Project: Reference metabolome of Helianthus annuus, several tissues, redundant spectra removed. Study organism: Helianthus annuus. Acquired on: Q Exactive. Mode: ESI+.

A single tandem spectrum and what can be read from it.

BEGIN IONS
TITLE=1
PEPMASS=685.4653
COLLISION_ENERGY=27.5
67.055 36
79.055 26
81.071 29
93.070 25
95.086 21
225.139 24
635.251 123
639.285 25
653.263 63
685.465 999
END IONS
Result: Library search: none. Formula: undetermined. Low-mass fragments fit 95.086 C7H11+, 93.070 C7H9+.
